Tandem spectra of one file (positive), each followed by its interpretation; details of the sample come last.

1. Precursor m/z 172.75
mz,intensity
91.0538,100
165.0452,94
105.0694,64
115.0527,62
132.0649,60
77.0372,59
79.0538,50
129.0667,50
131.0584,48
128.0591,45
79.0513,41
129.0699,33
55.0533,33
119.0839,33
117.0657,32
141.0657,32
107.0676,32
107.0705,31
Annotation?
Unknown. Eluted at 985 s.

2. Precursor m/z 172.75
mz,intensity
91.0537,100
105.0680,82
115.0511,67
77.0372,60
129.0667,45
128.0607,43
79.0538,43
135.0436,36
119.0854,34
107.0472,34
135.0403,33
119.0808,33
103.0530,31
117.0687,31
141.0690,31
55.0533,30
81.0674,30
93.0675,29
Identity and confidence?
Unknown. Eluted at 987 s.

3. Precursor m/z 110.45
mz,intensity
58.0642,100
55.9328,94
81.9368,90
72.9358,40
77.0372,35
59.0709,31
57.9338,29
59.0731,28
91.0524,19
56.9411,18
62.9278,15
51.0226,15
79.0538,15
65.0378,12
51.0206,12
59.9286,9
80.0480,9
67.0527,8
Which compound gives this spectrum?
Unknown. Eluted at 989 s.

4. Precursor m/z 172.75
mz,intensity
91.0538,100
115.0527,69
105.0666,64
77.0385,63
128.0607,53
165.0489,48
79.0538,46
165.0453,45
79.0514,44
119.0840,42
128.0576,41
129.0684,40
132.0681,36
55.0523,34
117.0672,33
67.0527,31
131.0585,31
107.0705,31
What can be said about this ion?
No annotation. Eluted at 986 s.

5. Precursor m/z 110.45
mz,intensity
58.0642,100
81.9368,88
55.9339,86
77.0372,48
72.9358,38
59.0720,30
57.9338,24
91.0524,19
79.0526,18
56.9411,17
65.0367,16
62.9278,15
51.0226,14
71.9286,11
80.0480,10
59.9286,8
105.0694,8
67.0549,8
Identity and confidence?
Unassigned. Eluted at 988 s.

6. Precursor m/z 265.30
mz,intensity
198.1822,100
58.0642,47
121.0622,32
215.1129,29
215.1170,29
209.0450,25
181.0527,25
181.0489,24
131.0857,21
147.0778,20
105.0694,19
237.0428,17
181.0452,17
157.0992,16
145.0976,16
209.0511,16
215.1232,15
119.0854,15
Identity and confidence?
Unassigned. Eluted at 989 s.

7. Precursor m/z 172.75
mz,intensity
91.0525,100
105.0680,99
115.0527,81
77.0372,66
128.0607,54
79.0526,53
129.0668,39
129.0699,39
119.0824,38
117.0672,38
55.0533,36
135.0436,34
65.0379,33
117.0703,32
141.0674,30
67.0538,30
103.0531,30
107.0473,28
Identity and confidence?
No confident match or formula. Eluted at 986 s.

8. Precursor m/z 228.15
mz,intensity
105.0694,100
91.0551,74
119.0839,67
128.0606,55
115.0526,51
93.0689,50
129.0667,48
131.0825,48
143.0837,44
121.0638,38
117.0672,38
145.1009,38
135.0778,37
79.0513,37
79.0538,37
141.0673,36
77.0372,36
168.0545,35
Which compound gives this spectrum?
Unassigned. Eluted at 990 s.

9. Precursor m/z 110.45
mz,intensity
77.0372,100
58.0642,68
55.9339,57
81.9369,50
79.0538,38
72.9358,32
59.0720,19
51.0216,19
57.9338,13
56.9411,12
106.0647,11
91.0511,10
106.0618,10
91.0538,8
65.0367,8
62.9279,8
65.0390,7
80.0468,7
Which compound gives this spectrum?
No annotation. Eluted at 985 s.

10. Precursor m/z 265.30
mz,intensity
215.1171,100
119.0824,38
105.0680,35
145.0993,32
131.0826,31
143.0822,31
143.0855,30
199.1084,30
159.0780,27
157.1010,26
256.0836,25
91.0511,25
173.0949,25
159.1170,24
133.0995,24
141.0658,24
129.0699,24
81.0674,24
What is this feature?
Unassigned. Eluted at 986 s.

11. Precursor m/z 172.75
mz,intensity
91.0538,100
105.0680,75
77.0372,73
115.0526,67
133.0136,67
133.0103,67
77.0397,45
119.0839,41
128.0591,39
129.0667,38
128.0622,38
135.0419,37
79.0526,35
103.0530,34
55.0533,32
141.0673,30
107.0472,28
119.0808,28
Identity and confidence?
No annotation. Eluted at 988 s.

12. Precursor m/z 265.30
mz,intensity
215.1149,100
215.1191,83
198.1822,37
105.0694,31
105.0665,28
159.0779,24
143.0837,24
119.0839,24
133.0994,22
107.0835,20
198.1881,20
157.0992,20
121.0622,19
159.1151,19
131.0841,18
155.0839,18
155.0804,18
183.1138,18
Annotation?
No confident match or formula. Eluted at 987 s.

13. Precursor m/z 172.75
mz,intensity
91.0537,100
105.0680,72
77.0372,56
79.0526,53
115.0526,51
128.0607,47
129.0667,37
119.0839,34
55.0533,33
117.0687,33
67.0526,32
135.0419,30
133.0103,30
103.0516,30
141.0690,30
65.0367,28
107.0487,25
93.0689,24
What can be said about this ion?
Unassigned. Eluted at 988 s.

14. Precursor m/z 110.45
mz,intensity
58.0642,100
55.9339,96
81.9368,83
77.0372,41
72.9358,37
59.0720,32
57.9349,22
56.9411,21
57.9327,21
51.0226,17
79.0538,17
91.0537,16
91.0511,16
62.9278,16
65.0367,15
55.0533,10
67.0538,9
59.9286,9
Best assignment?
Unassigned. Eluted at 987 s.

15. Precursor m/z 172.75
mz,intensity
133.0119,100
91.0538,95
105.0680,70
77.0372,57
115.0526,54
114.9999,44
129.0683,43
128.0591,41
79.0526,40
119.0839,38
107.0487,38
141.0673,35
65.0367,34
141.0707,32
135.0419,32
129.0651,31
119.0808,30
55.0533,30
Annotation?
No confident match or formula. Eluted at 989 s.

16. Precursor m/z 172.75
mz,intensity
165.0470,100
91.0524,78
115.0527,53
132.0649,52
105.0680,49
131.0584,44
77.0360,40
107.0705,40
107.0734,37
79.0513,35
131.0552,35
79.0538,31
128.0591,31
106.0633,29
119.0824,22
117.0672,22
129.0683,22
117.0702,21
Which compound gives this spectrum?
Not annotated. Eluted at 984 s.

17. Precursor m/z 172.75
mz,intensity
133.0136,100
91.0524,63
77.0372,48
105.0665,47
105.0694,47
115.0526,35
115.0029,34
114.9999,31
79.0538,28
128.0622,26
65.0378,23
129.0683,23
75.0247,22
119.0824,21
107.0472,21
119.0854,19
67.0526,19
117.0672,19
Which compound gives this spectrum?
No annotation. Eluted at 990 s.

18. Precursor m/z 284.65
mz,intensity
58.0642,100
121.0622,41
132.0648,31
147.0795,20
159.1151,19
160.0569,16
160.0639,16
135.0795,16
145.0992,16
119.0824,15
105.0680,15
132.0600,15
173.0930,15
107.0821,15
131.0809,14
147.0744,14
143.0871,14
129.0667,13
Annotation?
Not annotated. Eluted at 988 s.

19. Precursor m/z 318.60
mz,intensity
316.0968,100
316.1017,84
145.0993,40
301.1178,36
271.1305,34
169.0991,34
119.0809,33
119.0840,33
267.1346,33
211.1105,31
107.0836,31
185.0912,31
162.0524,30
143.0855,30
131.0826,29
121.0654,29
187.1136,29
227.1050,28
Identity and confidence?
No confident match or formula. Eluted at 986 s.

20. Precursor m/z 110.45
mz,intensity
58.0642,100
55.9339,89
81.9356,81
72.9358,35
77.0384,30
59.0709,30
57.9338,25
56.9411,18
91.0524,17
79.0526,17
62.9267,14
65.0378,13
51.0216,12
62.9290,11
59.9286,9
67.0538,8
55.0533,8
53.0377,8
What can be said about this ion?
Not annotated. Eluted at 988 s.

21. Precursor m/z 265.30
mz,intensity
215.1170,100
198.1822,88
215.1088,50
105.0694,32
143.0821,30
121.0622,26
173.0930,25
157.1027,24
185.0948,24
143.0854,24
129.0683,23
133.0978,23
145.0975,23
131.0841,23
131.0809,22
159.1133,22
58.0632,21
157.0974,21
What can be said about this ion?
Unassigned. Eluted at 988 s.

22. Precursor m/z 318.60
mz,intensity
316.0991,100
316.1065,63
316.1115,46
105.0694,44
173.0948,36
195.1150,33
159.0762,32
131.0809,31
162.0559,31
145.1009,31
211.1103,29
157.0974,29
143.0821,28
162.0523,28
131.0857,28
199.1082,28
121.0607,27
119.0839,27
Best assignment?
No confident match or formula. Eluted at 987 s.

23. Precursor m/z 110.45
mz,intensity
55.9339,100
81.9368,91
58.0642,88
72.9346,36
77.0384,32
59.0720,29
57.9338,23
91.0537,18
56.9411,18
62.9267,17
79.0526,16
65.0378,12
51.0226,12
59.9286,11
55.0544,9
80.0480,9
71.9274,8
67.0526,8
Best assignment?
Unassigned. Eluted at 990 s.

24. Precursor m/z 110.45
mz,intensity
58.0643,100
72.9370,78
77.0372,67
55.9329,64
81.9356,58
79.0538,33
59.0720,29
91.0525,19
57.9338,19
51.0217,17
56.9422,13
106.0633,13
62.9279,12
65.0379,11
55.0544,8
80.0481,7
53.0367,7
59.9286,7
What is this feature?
No confident match or formula. Eluted at 986 s.

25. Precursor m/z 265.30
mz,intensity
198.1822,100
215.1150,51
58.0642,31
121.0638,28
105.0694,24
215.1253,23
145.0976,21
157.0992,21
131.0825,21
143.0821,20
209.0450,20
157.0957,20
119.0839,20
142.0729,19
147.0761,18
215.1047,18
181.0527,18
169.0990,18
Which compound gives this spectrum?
Not annotated. Eluted at 988 s.

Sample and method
Species named by the depositors: Water
Sample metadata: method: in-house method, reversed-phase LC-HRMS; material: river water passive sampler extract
Tags: Network
